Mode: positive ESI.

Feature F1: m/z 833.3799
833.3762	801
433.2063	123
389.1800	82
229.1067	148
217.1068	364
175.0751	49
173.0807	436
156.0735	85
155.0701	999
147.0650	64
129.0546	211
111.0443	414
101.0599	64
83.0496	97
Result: By mass alone: 101.0599 C5H9O2+, 83.0496 C5H7O+. Observed at 303 s.

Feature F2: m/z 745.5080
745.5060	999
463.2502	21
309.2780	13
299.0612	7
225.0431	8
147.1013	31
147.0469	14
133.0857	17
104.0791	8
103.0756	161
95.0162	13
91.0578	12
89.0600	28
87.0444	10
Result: Ion C38H74NaO12+, likely [M+Na]+ of C38H74O12; structure open. This ion alone may not settle the call. Observed at 496 s.
Peak assignments: 745.5060 precursor; 463.2502 C20H40NaO10+; 299.0612 C9H15O11+; 147.1013 C7H15O3+; 133.0857 C6H13O3+; 103.0756 C5H11O2+; 89.0600 C4H9O2+; 87.0444 C4H7O2+

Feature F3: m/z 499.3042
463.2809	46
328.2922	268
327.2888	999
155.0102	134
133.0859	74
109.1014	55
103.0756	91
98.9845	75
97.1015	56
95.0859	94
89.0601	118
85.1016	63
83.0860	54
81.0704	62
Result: Tentatively the lipid LPG 17:0 (C23H47O9P, [M+H]+). Observed at 393 s.
Peak assignments: 463.2809 C23H44O7P+; 327.2888 C20H39O3+; 155.0102 C3H8O5P+; 133.0859 C6H13O3+; 109.1014 C8H13+; 103.0756 C5H11O2+; 98.9845 H4O4P+; 97.1015 C7H13+; 95.0859 C7H11+; 89.0601 C4H9O2+; 85.1016 C6H13+; 83.0860 C6H11+; 81.0704 C6H9+

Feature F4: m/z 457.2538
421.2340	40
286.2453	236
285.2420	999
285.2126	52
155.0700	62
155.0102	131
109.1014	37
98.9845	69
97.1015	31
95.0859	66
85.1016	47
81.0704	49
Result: Tentatively the lipid LPG 14:0 (C20H41O9P, [M+H]+). Observed at 332 s.
Peak assignments: 421.2340 C20H38O7P+; 285.2420 C17H33O3+; 155.0102 C3H8O5P+; 98.9845 H4O4P+; 95.0859 C7H11+; 85.1016 C6H13+; 81.0704 C6H9+

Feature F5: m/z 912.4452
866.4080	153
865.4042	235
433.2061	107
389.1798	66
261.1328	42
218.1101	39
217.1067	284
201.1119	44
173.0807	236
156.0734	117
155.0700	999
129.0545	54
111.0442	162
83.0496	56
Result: Precursor loses C2H6O to 866.4080. By mass alone: 83.0496 C5H7O+. Observed at 329 s.

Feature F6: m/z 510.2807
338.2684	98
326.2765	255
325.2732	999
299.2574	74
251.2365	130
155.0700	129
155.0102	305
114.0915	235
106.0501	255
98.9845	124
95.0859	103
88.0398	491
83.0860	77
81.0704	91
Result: Probably LPS 17:1, C23H44NO9P, as [M+H]+. Observed at 348 s.
Peak assignments: 338.2684 C20H36NO3+; 325.2732 C20H37O3+; 299.2574 C18H35O3+; 251.2365 C17H31O+; 155.0102 C3H8O5P+; 114.0915 C6H12NO+; 106.0501 C3H8NO3+; 98.9845 H4O4P+; 95.0859 C7H11+; 88.0398 C3H6NO2+; 83.0860 C6H11+; 81.0704 C6H9+

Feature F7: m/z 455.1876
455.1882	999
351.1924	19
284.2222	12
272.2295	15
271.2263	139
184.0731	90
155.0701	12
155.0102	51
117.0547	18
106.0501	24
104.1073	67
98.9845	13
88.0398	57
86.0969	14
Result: By mass alone: 117.0547 C5H9O3+, 106.0501 C3H8NO3+, 104.1073 C5H14NO+, 88.0398 C3H6NO2+, 86.0969 C5H12N+. Often a marker: 104.1073 (choline); isomers are possible. Observed at 301 s.

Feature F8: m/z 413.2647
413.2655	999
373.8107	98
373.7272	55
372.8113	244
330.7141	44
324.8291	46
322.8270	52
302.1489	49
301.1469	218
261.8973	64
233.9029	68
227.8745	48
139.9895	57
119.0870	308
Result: The ion is C24H38NaO4+. A better scan would help confirm this. Observed at 655 s.

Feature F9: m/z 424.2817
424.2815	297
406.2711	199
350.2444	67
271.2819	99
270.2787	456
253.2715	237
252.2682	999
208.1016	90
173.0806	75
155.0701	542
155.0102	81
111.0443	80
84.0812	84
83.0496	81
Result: Tentatively the lipid LPE O-15:1 (C20H42NO6P, [M+H]+). Observed at 352 s.
Peak assignments: 424.2815 precursor; 406.2711 C20H41NO5P+; 350.2444 C17H37NO4P+; 270.2787 C17H36NO+; 252.2682 C17H34N+; 155.0102 C3H8O5P+; 111.0443 C6H7O2+; 84.0812 C5H10N+; 83.0496 C5H7O+

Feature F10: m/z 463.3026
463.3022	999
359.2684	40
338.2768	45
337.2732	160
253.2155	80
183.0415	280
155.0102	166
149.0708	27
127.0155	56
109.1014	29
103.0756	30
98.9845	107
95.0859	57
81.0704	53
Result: Ion C25H44NaO6+, likely [M+Na]+ of C25H44O6; structure open. This ion alone may not settle the call. Observed at 411 s.
Peak assignments: 463.3022 precursor; 109.1014 C8H13+; 103.0756 C5H11O2+; 95.0859 C7H11+; 81.0704 C6H9+

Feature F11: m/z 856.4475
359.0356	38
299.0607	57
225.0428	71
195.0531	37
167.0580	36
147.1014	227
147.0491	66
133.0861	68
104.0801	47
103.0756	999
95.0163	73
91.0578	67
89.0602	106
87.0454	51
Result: By mass alone: 103.0756 C5H11O2+, 89.0602 C4H9O2+. Observed at 640 s.

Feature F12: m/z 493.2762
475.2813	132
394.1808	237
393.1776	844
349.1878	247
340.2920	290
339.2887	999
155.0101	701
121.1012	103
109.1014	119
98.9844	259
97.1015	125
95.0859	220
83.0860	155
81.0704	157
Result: By mass alone: 121.1012 C9H13+, 109.1014 C8H13+, 97.1015 C7H13+, 95.0859 C7H11+, 83.0860 C6H11+, 81.0704 C6H9+. Observed at 385 s.

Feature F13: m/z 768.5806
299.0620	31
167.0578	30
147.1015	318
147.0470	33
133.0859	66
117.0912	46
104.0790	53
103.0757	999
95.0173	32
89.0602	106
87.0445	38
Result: By mass alone: 103.0757 C5H11O2+, 89.0602 C4H9O2+. Observed at 552 s.

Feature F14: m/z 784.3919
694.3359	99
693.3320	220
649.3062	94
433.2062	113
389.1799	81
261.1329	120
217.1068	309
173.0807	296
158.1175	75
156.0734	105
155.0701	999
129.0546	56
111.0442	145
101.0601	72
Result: Precursor loses C3H9NO2 to 693.3320. By mass alone: 101.0601 C5H9O2+. Observed at 303 s.

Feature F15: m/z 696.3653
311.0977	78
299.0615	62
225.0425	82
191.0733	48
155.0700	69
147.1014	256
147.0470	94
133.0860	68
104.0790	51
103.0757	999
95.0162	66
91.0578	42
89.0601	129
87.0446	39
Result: By mass alone: 103.0757 C5H11O2+, 89.0601 C4H9O2+. Observed at 427 s.

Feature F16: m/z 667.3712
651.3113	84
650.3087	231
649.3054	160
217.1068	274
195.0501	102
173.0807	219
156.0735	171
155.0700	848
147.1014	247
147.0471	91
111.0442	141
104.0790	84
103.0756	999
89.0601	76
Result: By mass alone: 103.0756 C5H11O2+, 89.0601 C4H9O2+. Observed at 362 s.

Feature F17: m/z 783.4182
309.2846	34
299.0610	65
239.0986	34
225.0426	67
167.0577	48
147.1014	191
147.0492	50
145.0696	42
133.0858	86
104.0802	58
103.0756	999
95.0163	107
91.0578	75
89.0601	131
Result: By mass alone: 103.0756 C5H11O2+, 89.0601 C4H9O2+. Observed at 633 s.

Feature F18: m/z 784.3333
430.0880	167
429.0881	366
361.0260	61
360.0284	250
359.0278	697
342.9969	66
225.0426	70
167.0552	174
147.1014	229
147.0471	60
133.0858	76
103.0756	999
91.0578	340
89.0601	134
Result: By mass alone: 103.0756 C5H11O2+, 89.0601 C4H9O2+. Observed at 561 s.

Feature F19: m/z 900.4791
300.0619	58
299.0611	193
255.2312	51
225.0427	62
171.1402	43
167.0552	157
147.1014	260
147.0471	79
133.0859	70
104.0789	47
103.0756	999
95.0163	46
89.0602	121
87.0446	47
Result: By mass alone: 103.0756 C5H11O2+, 89.0602 C4H9O2+. Observed at 553 s.

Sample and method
Source: Homo sapiens
Mass spectrometer: Q Exactive
Preparation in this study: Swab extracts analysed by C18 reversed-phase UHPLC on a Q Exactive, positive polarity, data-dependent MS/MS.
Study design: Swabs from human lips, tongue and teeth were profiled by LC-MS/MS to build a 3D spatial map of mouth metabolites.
Material: mouth swab
Method: C18 RP-UHPLC, Q Exactive, positive mode
Dataset: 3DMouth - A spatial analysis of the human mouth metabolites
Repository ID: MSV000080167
